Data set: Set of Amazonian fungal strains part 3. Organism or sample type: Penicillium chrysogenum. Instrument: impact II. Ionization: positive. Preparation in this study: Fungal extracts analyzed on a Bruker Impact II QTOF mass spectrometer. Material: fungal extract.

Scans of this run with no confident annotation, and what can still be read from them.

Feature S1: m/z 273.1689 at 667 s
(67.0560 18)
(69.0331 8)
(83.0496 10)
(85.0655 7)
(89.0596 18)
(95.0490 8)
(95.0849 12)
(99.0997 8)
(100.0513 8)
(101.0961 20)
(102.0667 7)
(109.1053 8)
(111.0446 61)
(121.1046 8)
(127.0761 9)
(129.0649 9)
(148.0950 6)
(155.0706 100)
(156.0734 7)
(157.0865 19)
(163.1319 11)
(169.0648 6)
Tentative composition C14H25O5+.

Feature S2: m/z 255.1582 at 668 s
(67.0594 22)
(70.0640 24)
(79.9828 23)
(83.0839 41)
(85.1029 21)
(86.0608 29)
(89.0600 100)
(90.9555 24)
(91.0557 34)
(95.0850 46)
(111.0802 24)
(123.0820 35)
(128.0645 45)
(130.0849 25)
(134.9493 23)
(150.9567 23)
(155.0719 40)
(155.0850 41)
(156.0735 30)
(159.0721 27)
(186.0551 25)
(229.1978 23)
By mass alone: 95.0850 C7H11+, 89.0600 C4H9O2+. Possible markers: 89.0600 (polyethylene glycol unit).

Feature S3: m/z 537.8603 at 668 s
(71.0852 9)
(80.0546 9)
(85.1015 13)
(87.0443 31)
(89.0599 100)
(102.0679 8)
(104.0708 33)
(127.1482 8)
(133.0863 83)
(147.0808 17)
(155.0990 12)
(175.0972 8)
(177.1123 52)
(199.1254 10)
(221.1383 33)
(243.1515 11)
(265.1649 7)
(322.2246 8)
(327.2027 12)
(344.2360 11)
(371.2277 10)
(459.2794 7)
By mass alone: 133.0863 C6H13O3+, 104.0708 C4H10NO2+, 89.0599 C4H9O2+, 87.0443 C4H7O2+, 85.1015 C6H13+. Possible markers: 133.0863 (polyethylene glycol unit), 89.0599 (polyethylene glycol unit).

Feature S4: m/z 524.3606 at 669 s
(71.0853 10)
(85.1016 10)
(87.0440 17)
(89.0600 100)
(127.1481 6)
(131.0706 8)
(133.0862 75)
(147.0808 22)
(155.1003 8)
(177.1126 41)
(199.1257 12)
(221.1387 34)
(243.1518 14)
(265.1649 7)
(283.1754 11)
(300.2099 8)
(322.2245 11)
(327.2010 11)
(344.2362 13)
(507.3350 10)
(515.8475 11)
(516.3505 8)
Neutral losses: NH3 to 507.3350. By mass alone: 131.0706 C6H11O3+, 89.0600 C4H9O2+, 87.0440 C4H7O2+, 85.1016 C6H13+, 71.0853 C5H11+. Possible markers: 89.0600 (polyethylene glycol unit).

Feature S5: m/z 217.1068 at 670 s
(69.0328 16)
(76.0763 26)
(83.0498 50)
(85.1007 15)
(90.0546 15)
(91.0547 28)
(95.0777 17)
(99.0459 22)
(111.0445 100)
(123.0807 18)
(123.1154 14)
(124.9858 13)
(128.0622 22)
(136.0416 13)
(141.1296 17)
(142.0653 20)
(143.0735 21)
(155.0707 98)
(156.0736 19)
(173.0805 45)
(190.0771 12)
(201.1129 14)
Tentative composition C10H17O5+. This spectrum alone may not be enough to confirm it.
Candidates, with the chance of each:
  0.09 bis(2-hydroxyethyl) hexanedioate, O=C(CCCCC(=O)OCCO)OCCO as [M+H-H2O]+
  0.09 Lactone G (AA-DEG), O=C1CCCCC(=O)OCCOCCO1 as [M+H]+
  0.06 6-[2-(2-hydroxyethoxy)ethoxy]-6-oxohexanoic acid, O=C(O)CCCCC(=O)OCCOCCO as [M+H-H2O]+
  0.76 not listed

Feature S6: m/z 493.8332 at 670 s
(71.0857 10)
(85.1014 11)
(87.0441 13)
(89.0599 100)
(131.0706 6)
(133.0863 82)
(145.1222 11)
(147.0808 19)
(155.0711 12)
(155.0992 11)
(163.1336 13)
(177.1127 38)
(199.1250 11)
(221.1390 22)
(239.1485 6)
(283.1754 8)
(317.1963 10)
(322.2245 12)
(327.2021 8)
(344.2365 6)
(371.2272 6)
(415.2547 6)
By mass alone: 163.1336 C8H19O3+, 155.0711 C8H11O3+, 133.0863 C6H13O3+, 89.0599 C4H9O2+, 87.0441 C4H7O2+. Possible markers: 133.0863 (polyethylene glycol unit), 89.0599 (polyethylene glycol unit).

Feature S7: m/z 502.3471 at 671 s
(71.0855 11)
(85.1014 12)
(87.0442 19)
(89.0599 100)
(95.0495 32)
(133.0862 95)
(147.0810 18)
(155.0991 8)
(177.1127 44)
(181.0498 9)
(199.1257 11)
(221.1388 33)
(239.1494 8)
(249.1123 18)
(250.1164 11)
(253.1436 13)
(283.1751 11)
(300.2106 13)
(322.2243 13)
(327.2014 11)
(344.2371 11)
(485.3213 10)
By mass alone: 133.0862 C6H13O3+, 95.0495 C6H7O+, 89.0599 C4H9O2+, 87.0442 C4H7O2+, 85.1014 C6H13+. Possible markers: 133.0862 (polyethylene glycol unit), 89.0599 (polyethylene glycol unit).

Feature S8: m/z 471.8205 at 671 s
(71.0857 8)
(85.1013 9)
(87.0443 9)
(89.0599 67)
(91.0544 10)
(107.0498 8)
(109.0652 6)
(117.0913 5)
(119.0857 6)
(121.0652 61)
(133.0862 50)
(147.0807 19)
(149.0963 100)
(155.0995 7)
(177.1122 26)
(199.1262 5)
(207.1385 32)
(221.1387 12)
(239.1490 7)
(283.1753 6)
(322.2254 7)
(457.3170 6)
By mass alone: 121.0652 C8H9O+, 91.0544 C7H7+, 89.0599 C4H9O2+, 87.0443 C4H7O2+, 85.1013 C6H13+. Possible markers: 89.0599 (polyethylene glycol unit).
